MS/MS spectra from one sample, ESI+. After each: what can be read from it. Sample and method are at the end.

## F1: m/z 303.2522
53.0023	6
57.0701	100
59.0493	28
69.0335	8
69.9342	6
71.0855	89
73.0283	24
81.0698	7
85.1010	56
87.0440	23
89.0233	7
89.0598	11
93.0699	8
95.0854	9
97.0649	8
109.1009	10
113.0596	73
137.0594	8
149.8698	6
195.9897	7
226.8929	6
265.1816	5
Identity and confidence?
Ion C17H35O4+, likely [M+H]+ of C17H34O4; structure open. Eluted at 10 s.
Fragment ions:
  m/z 53.0023 C3HO+
  m/z 57.0701 C4H9+
  m/z 59.0493 C3H7O+
  m/z 69.0335 C4H5O+
  m/z 71.0855 C5H11+
  m/z 73.0283 C3H5O2+
  m/z 81.0698 C6H9+
  m/z 85.1010 C6H13+
  m/z 87.0440 C4H7O2+
  m/z 89.0233 C3H5O3+
  m/z 93.0699 C7H9+
  m/z 95.0854 C7H11+
  m/z 97.0649 C6H9O+
  m/z 109.1009 C8H13+
  m/z 113.0596 C6H9O2+

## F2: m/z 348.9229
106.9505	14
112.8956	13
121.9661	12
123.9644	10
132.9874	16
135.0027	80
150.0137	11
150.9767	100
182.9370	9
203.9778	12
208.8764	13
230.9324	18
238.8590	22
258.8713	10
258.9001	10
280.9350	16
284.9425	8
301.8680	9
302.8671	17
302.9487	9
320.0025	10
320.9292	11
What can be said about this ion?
Reads as inorganic or metal-containing ion. Eluted at 18 s.

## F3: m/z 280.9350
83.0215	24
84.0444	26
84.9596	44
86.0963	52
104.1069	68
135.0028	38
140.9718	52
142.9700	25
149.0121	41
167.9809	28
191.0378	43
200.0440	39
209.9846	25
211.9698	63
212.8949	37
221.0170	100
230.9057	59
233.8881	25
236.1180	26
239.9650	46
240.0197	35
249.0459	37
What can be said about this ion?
The ion at 140.9718 would be the monomer if this is a proton-bound dimer. Eluted at 18 s.

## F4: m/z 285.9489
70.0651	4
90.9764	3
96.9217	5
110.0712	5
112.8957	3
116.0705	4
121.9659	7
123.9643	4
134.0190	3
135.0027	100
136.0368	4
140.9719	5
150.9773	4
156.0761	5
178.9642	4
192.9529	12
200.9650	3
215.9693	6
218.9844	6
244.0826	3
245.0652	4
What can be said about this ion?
No confident match or formula. Eluted at 19 s.

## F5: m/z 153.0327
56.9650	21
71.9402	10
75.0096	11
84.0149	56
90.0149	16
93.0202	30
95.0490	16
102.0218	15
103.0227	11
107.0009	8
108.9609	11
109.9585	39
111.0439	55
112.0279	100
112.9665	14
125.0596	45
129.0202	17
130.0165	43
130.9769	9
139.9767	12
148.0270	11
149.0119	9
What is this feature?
Not annotated. Eluted at 21 s.

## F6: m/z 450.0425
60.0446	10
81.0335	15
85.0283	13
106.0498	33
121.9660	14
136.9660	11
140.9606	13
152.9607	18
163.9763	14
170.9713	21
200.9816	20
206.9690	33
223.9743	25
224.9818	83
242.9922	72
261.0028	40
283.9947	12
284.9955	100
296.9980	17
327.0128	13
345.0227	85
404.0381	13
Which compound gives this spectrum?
Mass differences fit CH2O2 to 404.0381. Low-mass fragments fit 106.0498 C3H8NO3+, 85.0283 C4H5O2+, 81.0335 C5H5O+, 60.0446 C2H6NO+. Eluted at 21 s.

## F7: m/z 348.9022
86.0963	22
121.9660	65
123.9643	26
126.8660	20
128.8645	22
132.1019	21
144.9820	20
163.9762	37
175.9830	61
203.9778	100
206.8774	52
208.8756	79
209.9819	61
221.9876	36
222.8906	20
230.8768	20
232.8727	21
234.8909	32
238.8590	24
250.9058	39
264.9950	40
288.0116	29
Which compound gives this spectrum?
Reads as inorganic or metal-containing ion. Eluted at 22 s.

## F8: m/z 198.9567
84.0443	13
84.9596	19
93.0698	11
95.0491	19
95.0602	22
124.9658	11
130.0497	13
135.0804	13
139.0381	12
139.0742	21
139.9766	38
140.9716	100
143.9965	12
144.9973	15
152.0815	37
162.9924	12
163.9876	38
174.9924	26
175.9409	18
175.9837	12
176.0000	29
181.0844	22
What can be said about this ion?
No annotation. Eluted at 23 s.

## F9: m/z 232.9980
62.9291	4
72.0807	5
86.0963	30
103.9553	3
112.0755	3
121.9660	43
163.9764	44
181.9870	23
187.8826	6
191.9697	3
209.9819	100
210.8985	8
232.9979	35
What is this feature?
No annotation. Eluted at 23 s.

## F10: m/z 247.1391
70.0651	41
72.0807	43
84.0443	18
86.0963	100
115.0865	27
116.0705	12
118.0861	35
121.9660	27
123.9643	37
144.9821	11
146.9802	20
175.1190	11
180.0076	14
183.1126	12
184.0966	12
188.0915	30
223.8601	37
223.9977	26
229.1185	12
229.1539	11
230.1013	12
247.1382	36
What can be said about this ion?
Best ion formula, uncertain: C9H19N4O4+. A better scan would help confirm this. Eluted at 24 s.
Fragment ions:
  m/z 70.0651 C4H8N+
  m/z 72.0807 C4H10N+
  m/z 84.0443 C4H6NO+
  m/z 86.0963 C5H12N+
  m/z 115.0865 C5H11N2O+
  m/z 116.0705 C5H10NO2+
  m/z 118.0861 C5H12NO2+
  m/z 175.1190 C6H15N4O2+ loss of C3H4O2
  m/z 188.0915 C8H14NO4+ loss of CH5N3
  m/z 247.1382 C9H19N4O4+ precursor
Structure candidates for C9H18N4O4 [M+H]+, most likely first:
  CC(O)C(=O)NC(CCCNC(=N)N)C(=O)O (in silico), p=11%
  other, p=89%

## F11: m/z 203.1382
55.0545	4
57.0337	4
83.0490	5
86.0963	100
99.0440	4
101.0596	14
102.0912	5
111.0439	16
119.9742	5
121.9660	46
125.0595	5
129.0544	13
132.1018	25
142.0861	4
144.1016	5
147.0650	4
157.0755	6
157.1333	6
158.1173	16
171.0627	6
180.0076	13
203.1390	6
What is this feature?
Best ion formula, uncertain: C9H19N2O3+. Class: Carboxylic acids and derivatives. Eluted at 27 s.
Fragment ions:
  m/z 55.0545 C4H7+
  m/z 83.0490 C5H7O+
  m/z 86.0963 C5H12N+
  m/z 99.0440 C5H7O2+
  m/z 101.0596 C5H9O2+
  m/z 102.0912 C5H12NO+
  m/z 111.0439 C6H7O2+ loss of C3H12N2O
  m/z 125.0595 C7H9O2+ loss of C2H10N2O
  m/z 129.0544 C6H9O3+ loss of C3H10N2
  m/z 132.1018 C6H14NO2+ loss of C3H5NO
  m/z 144.1016 C7H14NO2+ loss of C2H5NO
  m/z 157.1333 C8H17N2O+ loss of CH2O2
  m/z 158.1173 C8H16NO2+ loss of CH3NO
  m/z 203.1390 C9H19N2O3+ precursor

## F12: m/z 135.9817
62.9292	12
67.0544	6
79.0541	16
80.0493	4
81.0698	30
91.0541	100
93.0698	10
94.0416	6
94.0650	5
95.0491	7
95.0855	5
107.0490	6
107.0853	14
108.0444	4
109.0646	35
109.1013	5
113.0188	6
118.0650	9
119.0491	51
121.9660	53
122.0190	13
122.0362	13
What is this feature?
Unassigned. Eluted at 28 s.

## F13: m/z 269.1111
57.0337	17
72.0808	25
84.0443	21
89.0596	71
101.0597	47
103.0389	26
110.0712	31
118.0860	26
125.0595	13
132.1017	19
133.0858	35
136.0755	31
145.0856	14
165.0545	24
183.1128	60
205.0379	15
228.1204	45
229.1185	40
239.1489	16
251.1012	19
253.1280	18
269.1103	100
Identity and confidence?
Mass differences fit H2O to 251.1012. Low-mass fragments fit 145.0856 C7H13O3+, 136.0755 C8H10NO+, 133.0858 C6H13O3+, 132.1017 C6H14NO2+, 125.0595 C7H9O2+, 118.0860 C5H12NO2+, 110.0712 C5H8N3+, 103.0389 C4H7O3+, 101.0597 C5H9O2+, 89.0596 C4H9O2+, 84.0443 C4H6NO+, 72.0808 C4H10N+, 57.0337 C3H5O+. Eluted at 34 s.

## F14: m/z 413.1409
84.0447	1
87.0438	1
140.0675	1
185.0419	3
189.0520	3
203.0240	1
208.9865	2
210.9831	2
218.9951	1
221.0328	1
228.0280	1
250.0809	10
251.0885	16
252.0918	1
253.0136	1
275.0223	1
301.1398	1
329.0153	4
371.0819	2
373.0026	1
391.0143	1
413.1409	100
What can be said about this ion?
Ion C17H26NaO10+, likely [M+Na]+ of C17H26O10; structure open. A better scan would help confirm this. Eluted at 41 s.
Fragment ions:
  m/z 87.0438 C4H7O2+
  m/z 185.0419 C6H10NaO5+
  m/z 189.0520 C9H10NaO3+
  m/z 250.0809 C11H15NaO5+•
  m/z 251.0885 C11H16NaO5+
  m/z 301.1398 C16H22NaO4+
  m/z 413.1409 C17H26NaO10+ precursor
Structure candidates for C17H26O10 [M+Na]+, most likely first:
  COc1cc(CC(O)CO)cc(OC)c1OC1OC(CO)C(O)C(O)C1O, p=43%
  other, p=57%

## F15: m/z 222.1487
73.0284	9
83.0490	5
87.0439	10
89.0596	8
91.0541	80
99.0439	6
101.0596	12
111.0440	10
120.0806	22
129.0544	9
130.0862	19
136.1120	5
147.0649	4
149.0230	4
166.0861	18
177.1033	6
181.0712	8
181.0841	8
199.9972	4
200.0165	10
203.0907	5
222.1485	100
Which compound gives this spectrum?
Best ion formula, uncertain: C13H20NO2+. Eluted at 44 s.
Fragment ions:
  m/z 73.0284 C3H5O2+
  m/z 83.0490 C5H7O+
  m/z 87.0439 C4H7O2+
  m/z 91.0541 C7H7+
  m/z 99.0439 C5H7O2+
  m/z 101.0596 C5H9O2+
  m/z 111.0440 C6H7O2+
  m/z 120.0806 C8H10N+
  m/z 130.0862 C6H12NO2+ loss of C7H8
  m/z 136.1120 C9H14N+ loss of C4H6O2
  m/z 166.0861 C9H12NO2+ loss of C4H8
  m/z 222.1485 C13H20NO2+ precursor

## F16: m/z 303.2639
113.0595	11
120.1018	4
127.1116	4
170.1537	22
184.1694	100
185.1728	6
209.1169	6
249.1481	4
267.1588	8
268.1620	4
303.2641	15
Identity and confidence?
Best ion formula, uncertain: C16H35N2O3+. Another ion of the same compound would help confirm this. Eluted at 210 s.
Fragment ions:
  m/z 113.0595 C6H9O2+
  m/z 170.1537 C10H20NO+
  m/z 184.1694 C11H22NO+
  m/z 303.2641 C16H35N2O3+ precursor

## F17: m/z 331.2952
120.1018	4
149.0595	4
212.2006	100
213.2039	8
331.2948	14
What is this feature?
Tentatively CCCCCCCCCC(=O)NCCC[N+](C)(C)CC(O)CO (C18H39N2O3, [M]+). Class: Fatty Acyls. Eluted at 261 s.
Fragment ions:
  m/z 212.2006 C13H26NO+
  m/z 331.2948 C18H39N2O3+ precursor
Structure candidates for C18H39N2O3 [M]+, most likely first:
  CCCCCCCCCC(=O)NCCC[N+](C)(C)CC(O)CO, p=50%
  other, p=50%

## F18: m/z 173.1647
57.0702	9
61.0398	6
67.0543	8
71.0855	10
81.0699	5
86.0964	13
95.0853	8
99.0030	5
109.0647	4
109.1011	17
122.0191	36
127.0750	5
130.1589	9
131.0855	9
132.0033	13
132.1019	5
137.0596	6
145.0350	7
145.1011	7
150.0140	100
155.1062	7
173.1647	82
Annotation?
Best ion formula, uncertain: C9H21N2O+. This spectrum alone may not be enough to confirm it. Eluted at 283 s.

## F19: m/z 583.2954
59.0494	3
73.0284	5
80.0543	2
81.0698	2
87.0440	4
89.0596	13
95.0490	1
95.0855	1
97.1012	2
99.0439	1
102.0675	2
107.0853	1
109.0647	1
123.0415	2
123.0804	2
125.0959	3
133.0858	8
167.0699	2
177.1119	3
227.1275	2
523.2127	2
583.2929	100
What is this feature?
Ranked ion formulas (unconfirmed): C26H47O14+, score 0.85. The first would be C26H46O14 as [M+H]+. Under C26H47O14+: main product ions: 227.1275 C12H19O4+, 177.1119 C8H17O4+, 167.0699 C9H11O3+, 133.0858 C6H13O3+, 125.0959 C8H13O+, 123.0804 C8H11O+, 109.0647 C7H9O+, 107.0853 C8H11+, 99.0439 C5H7O2+, 97.1012 C7H13+, 95.0855 C7H11+, 95.0490 C6H7O+, 89.0596 C4H9O2+, 87.0440 C4H7O2+, 81.0698 C6H9+, 73.0284 C3H5O2+, 59.0494 C3H7O+. Eluted at 300 s.

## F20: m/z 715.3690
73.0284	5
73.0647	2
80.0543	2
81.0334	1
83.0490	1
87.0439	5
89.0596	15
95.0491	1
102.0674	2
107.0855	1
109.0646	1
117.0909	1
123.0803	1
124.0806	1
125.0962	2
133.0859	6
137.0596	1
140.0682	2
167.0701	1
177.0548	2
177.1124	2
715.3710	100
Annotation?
Low-mass fragments fit 167.0701 C9H11O3+, 137.0596 C8H9O2+, 133.0859 C6H13O3+, 125.0962 C8H13O+, 123.0803 C8H11O+, 117.0909 C6H13O2+, 109.0646 C7H9O+, 107.0855 C8H11+, 95.0491 C6H7O+, 89.0596 C4H9O2+, 87.0439 C4H7O2+, 83.0490 C5H7O+, 81.0334 C5H5O+, 73.0647 C4H9O+, 73.0284 C3H5O2+. Ranked ion formulas (unconfirmed): C39H55O12+, score 0.29. Eluted at 305 s.

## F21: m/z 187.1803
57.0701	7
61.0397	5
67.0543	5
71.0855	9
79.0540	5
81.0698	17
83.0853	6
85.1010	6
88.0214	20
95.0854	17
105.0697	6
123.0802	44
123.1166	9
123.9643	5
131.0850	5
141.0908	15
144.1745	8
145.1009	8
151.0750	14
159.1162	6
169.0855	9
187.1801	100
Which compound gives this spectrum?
Best ion formula, uncertain: C10H23N2O+. This spectrum alone may not be enough to confirm it. Eluted at 311 s.

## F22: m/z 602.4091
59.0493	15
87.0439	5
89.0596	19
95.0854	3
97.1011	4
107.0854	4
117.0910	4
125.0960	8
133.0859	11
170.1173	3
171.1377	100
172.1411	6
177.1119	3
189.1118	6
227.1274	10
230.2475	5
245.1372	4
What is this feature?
Low-mass fragments fit 171.1377 C10H19O2+, 133.0859 C6H13O3+, 125.0960 C8H13O+, 89.0596 C4H9O2+, 59.0493 C3H7O+. Ranked ion formulas (unconfirmed): C28H60NO12+, score 0.31. Eluted at 333 s.

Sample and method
Source given for the study: built environment
Instrument: Q Exactive
Preparation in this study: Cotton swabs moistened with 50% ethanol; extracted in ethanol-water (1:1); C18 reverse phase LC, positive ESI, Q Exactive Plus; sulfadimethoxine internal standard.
Run details: method: C18 positive ESI Q Exactive Plus; setting: teaching building; extract: 50% ethanol; surface location: building_door_handle; material: metal surface swab
Title: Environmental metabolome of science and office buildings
